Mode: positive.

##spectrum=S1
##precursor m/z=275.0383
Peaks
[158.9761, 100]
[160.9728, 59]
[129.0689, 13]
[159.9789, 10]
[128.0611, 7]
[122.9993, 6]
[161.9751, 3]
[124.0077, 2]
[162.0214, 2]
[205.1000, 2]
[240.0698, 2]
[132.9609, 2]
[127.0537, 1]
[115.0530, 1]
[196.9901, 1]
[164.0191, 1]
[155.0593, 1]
Best ion formula, uncertain: C16H13Cl2+. Elutes at 6.2 min.
Annotated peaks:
  122.9993 C7H4Cl+
  129.0689 C10H9+
  158.9761 C7H5Cl2+

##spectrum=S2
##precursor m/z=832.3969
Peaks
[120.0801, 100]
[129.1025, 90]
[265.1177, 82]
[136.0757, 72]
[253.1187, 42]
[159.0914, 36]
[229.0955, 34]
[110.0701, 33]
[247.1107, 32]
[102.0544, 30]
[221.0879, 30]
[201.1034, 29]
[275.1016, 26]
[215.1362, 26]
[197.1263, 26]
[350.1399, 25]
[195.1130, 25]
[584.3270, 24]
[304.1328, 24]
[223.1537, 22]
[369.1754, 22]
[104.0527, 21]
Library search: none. Formula: undetermined. Low-mass fragments fit 102.0544 C4H8NO2+. Elutes at 6.3 min.

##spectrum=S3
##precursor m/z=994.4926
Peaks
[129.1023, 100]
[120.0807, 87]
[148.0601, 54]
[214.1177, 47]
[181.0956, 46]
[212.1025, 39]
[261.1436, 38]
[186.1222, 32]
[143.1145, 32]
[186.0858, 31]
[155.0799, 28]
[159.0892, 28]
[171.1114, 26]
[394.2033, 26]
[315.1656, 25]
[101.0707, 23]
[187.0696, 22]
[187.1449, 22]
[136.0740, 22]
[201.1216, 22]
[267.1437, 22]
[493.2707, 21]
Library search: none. Formula: undetermined. Low-mass fragments fit 101.0707 C4H9N2O+. Elutes at 5.9 min.

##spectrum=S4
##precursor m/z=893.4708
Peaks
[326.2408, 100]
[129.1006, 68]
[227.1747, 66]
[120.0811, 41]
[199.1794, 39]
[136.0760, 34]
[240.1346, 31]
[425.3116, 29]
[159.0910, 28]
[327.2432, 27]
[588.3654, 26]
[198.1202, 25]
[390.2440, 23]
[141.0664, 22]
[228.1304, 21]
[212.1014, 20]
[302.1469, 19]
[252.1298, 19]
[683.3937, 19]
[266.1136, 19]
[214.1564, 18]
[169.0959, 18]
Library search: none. Formula: undetermined. Low-mass fragments fit 159.0910 C10H11N2+. Often a marker: 159.0910 (tryptophan immonium); isomers are possible. Elutes at 5.8 min.

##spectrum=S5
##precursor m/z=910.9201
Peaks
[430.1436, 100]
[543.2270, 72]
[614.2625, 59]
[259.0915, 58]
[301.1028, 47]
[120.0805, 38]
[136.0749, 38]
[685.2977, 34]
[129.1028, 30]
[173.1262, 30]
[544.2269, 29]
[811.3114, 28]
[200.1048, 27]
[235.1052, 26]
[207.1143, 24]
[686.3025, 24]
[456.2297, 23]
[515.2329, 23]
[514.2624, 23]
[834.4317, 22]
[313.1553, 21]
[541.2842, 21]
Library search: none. Formula: undetermined. Elutes at 5.7 min.

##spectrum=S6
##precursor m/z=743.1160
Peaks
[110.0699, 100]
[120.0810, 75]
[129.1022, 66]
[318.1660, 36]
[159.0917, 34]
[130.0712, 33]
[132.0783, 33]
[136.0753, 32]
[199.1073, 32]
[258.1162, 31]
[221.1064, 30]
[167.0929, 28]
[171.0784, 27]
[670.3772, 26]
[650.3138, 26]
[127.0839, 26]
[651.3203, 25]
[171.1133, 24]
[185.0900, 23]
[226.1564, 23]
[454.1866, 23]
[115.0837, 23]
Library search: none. Formula: undetermined. Elutes at 5.8 min.

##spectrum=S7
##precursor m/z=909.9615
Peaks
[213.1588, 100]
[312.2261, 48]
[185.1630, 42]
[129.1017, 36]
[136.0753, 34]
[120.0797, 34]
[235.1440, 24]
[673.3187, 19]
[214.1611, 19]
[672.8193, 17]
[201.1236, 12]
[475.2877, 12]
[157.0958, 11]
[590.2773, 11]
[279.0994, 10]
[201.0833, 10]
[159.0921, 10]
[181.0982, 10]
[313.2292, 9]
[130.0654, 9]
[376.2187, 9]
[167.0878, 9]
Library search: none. Formula: undetermined. Low-mass fragments fit 130.0654 C9H8N+. Elutes at 6.1 min.

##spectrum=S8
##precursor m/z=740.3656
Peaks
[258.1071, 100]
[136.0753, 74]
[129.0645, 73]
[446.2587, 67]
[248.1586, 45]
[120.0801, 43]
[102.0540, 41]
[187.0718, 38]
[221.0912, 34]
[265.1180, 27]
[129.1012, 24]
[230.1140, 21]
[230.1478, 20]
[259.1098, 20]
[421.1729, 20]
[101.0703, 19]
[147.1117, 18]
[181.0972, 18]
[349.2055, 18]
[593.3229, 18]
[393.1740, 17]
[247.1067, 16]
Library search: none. Formula: undetermined. Low-mass fragments fit 147.1117 C6H15N2O2+, 102.0540 C4H8NO2+, 101.0703 C4H9N2O+. Elutes at 5.7 min.

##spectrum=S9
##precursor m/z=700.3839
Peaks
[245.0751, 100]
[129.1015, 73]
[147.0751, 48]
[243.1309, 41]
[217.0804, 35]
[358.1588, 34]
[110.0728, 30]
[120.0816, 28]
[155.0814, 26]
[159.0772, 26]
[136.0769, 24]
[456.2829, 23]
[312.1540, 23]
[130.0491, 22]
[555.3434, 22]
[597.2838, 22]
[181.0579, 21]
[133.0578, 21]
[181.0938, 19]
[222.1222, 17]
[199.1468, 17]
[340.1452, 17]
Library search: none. Formula candidates: C40H51FN5O5+ (score 0.24, explains 100%). Low-mass fragments fit 147.0751 C5H11N2O3+. Elutes at 5.9 min.

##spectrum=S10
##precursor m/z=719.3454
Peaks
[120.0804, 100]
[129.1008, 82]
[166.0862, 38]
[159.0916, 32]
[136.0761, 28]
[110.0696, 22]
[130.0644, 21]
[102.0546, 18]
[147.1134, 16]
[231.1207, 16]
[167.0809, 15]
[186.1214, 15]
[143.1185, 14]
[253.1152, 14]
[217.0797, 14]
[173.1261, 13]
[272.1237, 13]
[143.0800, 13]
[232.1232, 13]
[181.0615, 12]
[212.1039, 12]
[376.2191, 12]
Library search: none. Formula: undetermined. Low-mass fragments fit 143.1185 C7H15N2O+, 102.0546 C4H8NO2+. Elutes at 6.0 min.

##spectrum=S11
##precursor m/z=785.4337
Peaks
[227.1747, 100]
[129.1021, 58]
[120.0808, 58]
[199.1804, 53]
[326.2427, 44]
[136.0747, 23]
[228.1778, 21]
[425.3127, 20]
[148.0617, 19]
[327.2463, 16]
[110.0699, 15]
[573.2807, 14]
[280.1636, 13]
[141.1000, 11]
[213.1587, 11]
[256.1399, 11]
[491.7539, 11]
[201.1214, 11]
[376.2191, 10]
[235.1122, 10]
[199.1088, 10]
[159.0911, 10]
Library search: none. Formula: undetermined. Elutes at 5.9 min.

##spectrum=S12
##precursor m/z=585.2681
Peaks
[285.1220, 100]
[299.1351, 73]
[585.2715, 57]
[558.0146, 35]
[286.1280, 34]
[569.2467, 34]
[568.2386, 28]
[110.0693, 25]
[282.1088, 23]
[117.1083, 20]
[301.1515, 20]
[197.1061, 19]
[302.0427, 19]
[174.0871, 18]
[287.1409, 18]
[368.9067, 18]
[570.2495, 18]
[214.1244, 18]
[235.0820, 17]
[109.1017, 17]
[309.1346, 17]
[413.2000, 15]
Best ion formula, uncertain: C33H37N4O6+. Class: Tetrapyrroles and derivatives. Elutes at 6.3 min.
Annotated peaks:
  109.1017 C8H13+
  174.0871 C6H12N3O3+
  197.1061 C13H13N2+
  235.0820 C10H11N4O3+
  282.1088 C12H16N3O5+
  285.1220 C16H17N2O3+
  299.1351 C12H19N4O5+
  413.2000 C30H25N2+
  568.2386 C33H34N3O6+ loss of NH3
  585.2715 C33H37N4O6+ precursor

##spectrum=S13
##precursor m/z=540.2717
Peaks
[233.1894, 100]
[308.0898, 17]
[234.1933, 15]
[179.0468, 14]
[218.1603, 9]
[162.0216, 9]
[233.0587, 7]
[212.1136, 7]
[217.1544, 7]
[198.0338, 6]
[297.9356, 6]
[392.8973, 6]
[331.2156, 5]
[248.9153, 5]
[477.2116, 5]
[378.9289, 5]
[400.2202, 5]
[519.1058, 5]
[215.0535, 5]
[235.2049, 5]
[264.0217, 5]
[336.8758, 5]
Best ion formula, uncertain: C26H42N3O7S+. A better scan would help confirm this. Elutes at 6.4 min.
Annotated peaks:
  162.0216 C5H8NO3S+
  179.0468 C5H11N2O3S+
  212.1136 C7H18NO6+
  217.1544 C10H21N2O3+
  233.1894 C16H25O+
  235.2049 C16H27O+
  308.0898 C10H18N3O6S+
  331.2156 C23H27N2+
  400.2202 C22H30N3O4+

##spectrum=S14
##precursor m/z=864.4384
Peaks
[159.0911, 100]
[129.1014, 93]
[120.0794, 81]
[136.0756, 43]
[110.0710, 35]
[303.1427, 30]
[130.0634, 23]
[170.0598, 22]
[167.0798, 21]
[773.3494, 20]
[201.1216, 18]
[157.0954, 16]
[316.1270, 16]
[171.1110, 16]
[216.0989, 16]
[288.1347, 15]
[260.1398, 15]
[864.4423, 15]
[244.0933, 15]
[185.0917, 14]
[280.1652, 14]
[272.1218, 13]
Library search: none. Formula: undetermined. Elutes at 6.0 min.

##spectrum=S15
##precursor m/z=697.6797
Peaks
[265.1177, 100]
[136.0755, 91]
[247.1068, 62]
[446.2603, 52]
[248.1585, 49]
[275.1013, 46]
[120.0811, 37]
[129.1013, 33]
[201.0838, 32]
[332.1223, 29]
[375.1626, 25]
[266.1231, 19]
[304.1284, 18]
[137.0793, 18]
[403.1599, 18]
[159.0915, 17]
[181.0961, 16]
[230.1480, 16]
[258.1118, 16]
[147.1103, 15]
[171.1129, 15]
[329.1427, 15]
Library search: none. Formula candidates: C43H89N2O4+ (score 0.24, explains 63%). Elutes at 5.7 min.

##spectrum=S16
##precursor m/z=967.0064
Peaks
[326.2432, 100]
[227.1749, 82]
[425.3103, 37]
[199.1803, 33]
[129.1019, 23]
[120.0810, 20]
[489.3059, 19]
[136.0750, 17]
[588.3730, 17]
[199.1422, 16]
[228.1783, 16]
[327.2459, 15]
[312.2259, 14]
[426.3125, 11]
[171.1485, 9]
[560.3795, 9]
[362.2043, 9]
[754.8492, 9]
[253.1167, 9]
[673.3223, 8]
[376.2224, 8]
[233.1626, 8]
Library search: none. Formula: undetermined. Elutes at 6.4 min.

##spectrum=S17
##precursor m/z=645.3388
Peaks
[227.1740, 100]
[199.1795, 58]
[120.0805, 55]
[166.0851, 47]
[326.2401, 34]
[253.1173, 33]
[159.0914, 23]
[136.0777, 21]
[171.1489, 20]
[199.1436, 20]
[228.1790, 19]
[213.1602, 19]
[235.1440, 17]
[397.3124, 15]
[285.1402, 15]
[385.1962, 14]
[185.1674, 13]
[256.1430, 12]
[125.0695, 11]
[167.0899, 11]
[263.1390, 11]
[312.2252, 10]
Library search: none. Formula: undetermined. Elutes at 6.4 min.

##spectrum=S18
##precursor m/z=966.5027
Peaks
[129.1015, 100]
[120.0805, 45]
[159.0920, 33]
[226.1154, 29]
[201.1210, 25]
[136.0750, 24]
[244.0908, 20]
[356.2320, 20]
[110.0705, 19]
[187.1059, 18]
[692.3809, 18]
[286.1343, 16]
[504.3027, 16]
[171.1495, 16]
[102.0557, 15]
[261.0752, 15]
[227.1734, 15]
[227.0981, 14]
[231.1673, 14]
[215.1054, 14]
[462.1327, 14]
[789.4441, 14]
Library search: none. Formula: undetermined. Low-mass fragments fit 102.0557 C4H8NO2+. Elutes at 6.5 min.

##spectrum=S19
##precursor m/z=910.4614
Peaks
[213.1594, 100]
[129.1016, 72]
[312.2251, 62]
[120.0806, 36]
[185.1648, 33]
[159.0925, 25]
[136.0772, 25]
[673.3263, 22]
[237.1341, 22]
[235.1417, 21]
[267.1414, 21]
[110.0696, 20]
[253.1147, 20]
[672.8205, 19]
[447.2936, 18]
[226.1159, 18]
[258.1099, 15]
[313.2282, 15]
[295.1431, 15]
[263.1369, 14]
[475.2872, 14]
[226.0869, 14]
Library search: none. Formula: undetermined. Elutes at 6.1 min.

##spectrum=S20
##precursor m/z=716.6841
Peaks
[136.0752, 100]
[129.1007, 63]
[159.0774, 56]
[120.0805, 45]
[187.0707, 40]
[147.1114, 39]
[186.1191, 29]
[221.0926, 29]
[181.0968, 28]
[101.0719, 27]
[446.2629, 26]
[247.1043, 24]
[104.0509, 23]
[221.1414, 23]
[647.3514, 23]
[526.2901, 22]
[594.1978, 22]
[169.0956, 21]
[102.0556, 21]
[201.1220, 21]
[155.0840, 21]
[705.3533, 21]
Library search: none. Formula: undetermined. Low-mass fragments fit 147.1114 C6H15N2O2+, 102.0556 C4H8NO2+, 101.0719 C4H9N2O+. Elutes at 5.7 min.

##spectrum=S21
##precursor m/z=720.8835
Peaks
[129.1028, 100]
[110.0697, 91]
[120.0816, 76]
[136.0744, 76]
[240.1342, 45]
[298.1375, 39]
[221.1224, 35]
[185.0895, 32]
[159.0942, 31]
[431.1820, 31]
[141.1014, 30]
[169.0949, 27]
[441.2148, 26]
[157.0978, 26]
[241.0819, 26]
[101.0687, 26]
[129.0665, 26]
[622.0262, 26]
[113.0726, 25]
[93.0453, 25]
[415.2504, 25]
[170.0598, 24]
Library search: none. Formula: undetermined. Elutes at 6.3 min.

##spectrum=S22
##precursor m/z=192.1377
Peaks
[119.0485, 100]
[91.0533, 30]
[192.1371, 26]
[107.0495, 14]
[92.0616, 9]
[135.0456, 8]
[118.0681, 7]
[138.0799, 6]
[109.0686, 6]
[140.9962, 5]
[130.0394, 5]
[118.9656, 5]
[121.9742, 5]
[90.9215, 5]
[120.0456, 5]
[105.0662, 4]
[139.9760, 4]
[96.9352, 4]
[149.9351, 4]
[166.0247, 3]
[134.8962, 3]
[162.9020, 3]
The ion is C12H18NO+. Class: Benzene and substituted derivatives. A better scan would help confirm this. Elutes at 6.0 min.
Annotated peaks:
  91.0533 C7H7+
  107.0495 C7H7O+ loss of C5H11N
  119.0485 C8H7O+ loss of C4H11N
  192.1371 C12H18NO+ precursor

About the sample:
Organism: Homo sapiens
Instrument: maXis
Study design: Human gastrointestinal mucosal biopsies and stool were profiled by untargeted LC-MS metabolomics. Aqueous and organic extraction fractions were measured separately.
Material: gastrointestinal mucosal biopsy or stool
Method: aqueous extract, maXis
Title: Human dataset
Tags: Human, Gastrointestinal tract
MassIVE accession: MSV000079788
